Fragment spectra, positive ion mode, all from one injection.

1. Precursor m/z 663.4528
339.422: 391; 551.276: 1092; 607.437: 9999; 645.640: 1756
Composition C42H64O4P+; not identified further. This scan alone may not settle the call. Much of the strong signal is not assigned to this ion. It comes off at 66.1 min.

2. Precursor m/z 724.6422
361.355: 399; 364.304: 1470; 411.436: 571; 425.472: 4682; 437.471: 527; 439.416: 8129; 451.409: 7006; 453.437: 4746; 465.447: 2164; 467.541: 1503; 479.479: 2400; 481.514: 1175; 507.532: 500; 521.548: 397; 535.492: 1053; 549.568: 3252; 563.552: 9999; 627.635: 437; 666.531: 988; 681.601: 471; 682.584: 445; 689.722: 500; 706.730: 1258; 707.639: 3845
Composition C44H86NO6+; not identified further. Likely class: Glycerolipids. This scan alone may not settle the call. It comes off at 66.2 min.
Assigned peaks: 364.304 C19H42NO5+; 425.472 C29H61O+; 437.471 C30H61O+; 439.416 C28H55O3+; 563.552 C41H71+; 681.601 C42H81O6+

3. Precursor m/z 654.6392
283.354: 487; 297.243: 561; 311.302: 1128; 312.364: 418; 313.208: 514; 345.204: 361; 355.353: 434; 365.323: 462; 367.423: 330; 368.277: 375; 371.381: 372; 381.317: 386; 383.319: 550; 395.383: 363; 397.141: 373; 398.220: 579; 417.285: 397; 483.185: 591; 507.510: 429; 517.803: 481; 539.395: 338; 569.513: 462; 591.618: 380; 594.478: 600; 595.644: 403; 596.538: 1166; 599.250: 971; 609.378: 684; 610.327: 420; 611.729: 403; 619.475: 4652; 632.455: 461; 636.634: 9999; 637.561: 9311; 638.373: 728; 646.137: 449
Ion formula probably C41H84NO4+. It comes off at 66.3 min.

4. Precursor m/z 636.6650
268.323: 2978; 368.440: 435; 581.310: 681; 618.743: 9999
Composition C42H86NO2+; not identified further. This scan alone may not settle the call. Much of the strong signal is not assigned to this ion. It comes off at 66.2 min.

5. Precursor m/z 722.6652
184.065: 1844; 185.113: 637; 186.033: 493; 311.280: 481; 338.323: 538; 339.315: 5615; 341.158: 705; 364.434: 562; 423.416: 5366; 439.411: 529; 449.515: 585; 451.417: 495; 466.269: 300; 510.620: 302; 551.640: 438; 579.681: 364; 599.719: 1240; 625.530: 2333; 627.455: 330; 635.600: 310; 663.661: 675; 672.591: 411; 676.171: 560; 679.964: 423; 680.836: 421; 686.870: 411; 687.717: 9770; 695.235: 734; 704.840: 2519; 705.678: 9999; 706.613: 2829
Ion formula probably C45H88NO5+. Much of the strong signal is not assigned to this ion. It comes off at 66.0 min.

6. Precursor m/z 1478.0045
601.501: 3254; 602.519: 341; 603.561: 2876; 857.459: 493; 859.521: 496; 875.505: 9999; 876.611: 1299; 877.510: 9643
Ion formula probably C81H148NaO17P2+. This scan alone may not settle the call. Much of the strong signal is not assigned to this ion. It comes off at 66.0 min.

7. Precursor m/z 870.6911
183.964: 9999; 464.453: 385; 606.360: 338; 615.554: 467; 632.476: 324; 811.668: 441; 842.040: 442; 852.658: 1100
A weak lead: PC 42:2, C50H96NO8P, [M+H]+. This scan alone may not settle the call. It comes off at 66.0 min.
Assigned peaks: 183.964 C2H3NO7P+; 852.658 C50H93O8P+•

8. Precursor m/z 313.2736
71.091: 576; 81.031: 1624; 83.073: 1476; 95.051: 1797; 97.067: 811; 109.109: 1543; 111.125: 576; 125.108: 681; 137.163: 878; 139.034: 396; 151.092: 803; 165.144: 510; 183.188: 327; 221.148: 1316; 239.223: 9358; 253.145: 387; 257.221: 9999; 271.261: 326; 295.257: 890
Composition C19H37O3+; not identified further. This scan alone may not settle the call. Much of the strong signal is not assigned to this ion. It comes off at 66.0 min.

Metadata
Sample origin: Homo sapiens
MS platform: LTQ Orbitrap Velos
Material: cultured lung cells, lipid extract
Treatment: pandemic H1N1 influenza virus (Cal04)
Method: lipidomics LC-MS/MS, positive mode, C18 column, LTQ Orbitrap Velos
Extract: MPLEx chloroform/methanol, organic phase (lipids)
Strain: Calu-3
Time: 36 h
Data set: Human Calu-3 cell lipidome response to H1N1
